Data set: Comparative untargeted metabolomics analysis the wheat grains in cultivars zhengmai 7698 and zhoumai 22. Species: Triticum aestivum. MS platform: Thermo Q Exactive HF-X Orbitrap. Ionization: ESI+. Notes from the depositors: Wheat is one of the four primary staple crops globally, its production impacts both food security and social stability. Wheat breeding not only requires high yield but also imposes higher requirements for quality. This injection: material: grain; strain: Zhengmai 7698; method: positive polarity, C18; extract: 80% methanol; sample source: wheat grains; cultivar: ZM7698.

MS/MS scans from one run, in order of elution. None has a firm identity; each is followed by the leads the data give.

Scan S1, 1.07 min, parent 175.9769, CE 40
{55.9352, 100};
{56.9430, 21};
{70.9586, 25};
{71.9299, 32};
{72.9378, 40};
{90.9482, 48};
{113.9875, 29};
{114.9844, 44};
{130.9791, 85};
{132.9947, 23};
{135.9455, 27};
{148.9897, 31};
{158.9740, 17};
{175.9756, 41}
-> Reads as inorganic or metal-containing ion.

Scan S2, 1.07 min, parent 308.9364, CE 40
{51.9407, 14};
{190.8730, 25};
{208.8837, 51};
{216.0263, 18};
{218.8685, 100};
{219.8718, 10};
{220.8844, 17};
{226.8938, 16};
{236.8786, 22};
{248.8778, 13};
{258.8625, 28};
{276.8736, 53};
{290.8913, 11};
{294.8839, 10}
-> Reads as inorganic or metal-containing ion. The spectrum may be mixed.

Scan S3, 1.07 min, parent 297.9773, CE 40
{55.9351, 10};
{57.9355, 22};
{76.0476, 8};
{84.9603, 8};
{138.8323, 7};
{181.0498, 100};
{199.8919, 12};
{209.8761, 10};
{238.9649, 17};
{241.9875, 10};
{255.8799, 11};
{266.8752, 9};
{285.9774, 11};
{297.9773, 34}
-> Reads as inorganic or metal-containing ion.

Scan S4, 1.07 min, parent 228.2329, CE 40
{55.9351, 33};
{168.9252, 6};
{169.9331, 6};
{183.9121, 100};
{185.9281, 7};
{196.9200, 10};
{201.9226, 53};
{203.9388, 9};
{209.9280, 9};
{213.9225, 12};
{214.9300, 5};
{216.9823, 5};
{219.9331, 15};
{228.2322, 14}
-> Reads as inorganic or metal-containing ion. The spectrum may be mixed.

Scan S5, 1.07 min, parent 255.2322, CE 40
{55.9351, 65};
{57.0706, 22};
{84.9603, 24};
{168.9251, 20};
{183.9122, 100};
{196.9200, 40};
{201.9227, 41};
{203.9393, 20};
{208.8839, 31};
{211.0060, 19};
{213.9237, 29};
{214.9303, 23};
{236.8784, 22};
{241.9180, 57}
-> Ion formula probably C16H31O2+. The call may need more than this one scan. Much of the strong signal is not assigned to this ion. The spectrum may be mixed.

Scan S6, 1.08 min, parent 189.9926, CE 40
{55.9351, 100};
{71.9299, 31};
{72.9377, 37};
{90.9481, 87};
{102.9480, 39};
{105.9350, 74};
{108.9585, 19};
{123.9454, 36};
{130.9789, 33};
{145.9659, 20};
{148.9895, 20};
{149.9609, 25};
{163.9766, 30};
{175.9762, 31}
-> Reads as inorganic or metal-containing ion.

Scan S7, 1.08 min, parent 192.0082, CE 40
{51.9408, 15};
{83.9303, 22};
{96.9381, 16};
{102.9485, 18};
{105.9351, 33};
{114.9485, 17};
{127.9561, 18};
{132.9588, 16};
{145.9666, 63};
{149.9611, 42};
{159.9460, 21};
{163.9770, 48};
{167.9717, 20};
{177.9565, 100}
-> Reads as inorganic or metal-containing ion. The spectrum may be mixed.

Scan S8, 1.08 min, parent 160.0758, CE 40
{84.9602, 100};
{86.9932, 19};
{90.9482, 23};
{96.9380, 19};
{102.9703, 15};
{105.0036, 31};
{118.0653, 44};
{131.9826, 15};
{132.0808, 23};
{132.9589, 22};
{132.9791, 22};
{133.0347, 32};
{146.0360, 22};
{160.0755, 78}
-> Ion formula probably C10H10NO+. May be an in-source fragment. Much of the strong signal is not assigned to this ion. The spectrum may be mixed.

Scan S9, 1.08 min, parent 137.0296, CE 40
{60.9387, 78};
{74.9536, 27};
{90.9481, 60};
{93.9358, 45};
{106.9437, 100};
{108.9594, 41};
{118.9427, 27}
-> Reads as inorganic or metal-containing ion. The spectrum may be mixed.

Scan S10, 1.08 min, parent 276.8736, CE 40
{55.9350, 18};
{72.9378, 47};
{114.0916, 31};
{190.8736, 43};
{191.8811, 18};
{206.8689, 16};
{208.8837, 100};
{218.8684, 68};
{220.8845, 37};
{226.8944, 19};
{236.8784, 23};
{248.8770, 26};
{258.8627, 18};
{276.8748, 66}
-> Reads as inorganic or metal-containing ion. The spectrum may be mixed.

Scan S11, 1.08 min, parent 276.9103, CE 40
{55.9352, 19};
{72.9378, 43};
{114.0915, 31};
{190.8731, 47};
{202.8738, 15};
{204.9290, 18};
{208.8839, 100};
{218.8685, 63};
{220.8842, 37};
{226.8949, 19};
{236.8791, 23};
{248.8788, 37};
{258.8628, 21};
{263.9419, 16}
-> Reads as inorganic or metal-containing ion. The spectrum may be mixed.

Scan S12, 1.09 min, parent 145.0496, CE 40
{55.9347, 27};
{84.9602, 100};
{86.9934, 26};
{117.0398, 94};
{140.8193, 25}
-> Ion formula probably C6H9O4+. Much of the strong signal is not assigned to this ion. The spectrum may be mixed.

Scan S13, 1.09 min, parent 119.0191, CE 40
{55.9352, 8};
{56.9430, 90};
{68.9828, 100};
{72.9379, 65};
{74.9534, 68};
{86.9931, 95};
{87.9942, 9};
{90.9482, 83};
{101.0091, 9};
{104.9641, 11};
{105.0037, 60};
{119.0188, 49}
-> Reads as inorganic or metal-containing ion.

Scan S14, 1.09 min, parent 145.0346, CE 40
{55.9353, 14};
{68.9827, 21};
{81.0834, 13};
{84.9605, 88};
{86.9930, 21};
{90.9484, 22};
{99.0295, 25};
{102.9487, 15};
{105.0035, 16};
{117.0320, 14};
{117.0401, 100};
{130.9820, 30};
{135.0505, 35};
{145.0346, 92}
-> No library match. Formula: undetermined. Neutral losses: CO to 117.0401. The spectrum may be mixed.

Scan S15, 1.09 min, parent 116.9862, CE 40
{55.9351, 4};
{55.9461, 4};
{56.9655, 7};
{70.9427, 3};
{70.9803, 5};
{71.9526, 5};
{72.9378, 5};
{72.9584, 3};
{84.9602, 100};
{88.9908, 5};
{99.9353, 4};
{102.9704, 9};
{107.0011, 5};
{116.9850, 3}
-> Reads as inorganic or metal-containing ion. The spectrum may be mixed.

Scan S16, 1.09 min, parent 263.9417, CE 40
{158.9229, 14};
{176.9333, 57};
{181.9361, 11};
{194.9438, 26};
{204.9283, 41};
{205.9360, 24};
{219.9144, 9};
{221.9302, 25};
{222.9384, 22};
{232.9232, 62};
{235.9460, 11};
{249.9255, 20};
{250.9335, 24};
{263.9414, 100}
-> Reads as inorganic or metal-containing ion. The spectrum may be mixed.

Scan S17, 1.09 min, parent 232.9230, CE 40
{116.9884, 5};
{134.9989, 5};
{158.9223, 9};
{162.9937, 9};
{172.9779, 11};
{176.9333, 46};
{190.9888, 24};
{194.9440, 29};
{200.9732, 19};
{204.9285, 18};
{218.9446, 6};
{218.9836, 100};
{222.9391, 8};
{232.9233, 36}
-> Reads as inorganic or metal-containing ion. The spectrum may be mixed.

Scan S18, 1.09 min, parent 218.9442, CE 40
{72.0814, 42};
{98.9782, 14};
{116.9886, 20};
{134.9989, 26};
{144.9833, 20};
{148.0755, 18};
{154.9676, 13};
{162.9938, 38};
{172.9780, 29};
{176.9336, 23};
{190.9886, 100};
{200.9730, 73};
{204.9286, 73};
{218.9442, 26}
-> Reads as inorganic or metal-containing ion. The spectrum may be mixed.

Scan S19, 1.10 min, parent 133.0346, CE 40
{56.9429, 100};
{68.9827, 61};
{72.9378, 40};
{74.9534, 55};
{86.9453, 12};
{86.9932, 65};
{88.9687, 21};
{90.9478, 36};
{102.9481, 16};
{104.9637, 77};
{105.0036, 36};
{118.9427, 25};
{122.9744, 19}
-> Probably not a sample metabolite as such: magnesium adduct ion, MgC3H9O4+. A better scan would help confirm this. The spectrum may be mixed.

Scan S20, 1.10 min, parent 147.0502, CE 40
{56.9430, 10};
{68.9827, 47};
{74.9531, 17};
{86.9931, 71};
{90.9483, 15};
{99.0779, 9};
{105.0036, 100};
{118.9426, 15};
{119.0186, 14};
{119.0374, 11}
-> Probably not a sample metabolite as such: magnesium adduct ion, MgC4H11O4+. The spectrum may be mixed.

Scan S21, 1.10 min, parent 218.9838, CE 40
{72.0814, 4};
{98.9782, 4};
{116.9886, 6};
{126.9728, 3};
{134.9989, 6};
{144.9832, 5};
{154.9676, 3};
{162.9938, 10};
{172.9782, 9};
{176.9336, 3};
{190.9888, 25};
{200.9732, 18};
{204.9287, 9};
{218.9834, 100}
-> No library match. Formula: undetermined. Neutral losses: H2O to 200.9732, CO to 190.9888, CH2O2 to 172.9782, C2H2O3 to 144.9832.

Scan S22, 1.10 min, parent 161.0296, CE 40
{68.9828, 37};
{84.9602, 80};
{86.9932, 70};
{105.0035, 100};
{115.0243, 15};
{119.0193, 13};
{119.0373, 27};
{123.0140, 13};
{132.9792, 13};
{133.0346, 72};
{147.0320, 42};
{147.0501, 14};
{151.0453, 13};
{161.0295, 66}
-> Probably not a sample metabolite as such: magnesium adduct ion, MgC4H9O5+. The spectrum may be mixed.

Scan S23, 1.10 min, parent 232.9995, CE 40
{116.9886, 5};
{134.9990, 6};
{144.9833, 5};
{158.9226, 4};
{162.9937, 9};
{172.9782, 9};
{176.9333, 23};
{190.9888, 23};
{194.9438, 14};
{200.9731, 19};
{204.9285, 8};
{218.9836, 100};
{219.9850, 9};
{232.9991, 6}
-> Reads as inorganic or metal-containing ion. The spectrum may be mixed.

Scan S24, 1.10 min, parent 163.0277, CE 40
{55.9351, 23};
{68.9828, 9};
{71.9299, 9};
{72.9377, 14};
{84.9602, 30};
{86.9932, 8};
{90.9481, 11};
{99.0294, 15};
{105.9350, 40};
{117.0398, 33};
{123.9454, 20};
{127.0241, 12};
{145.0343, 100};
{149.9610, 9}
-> Reads as inorganic or metal-containing ion. The spectrum may be mixed.

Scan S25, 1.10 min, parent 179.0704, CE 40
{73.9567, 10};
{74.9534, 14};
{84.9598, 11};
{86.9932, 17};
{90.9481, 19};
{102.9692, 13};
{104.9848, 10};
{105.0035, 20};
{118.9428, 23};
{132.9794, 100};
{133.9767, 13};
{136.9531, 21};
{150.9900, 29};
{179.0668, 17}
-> Ion formula probably C10H11O3+. The call may need more than this one scan. Much of the strong signal is not assigned to this ion. The spectrum may be mixed.

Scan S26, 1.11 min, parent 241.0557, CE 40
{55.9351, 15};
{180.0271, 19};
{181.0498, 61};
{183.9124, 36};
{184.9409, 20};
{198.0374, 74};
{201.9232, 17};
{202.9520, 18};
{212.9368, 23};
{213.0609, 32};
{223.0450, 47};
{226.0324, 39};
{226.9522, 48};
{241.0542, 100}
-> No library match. Formula: undetermined. Neutral losses: H2O to 223.0450, CO to 213.0609. The spectrum may be mixed.

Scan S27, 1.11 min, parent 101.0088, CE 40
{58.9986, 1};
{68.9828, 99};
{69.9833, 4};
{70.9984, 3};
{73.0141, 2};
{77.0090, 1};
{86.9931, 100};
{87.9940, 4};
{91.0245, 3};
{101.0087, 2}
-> Probably not a sample metabolite as such: magnesium adduct ion, MgC2H5O3+.

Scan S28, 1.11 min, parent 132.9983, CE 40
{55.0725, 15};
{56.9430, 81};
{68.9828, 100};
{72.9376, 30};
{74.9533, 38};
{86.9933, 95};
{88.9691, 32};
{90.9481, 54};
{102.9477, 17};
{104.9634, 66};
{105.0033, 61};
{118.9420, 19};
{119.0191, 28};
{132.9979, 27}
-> Probably not a sample metabolite as such: magnesium adduct ion, MgC2H5O5+. The spectrum may be mixed.

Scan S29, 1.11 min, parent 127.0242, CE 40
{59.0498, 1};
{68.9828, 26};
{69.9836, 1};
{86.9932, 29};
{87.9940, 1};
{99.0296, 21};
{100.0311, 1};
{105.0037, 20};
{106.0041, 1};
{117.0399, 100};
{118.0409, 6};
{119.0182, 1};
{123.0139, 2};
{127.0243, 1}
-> Probably not a sample metabolite as such: magnesium adduct ion, MgC4H7O3+. The spectrum may be mixed.
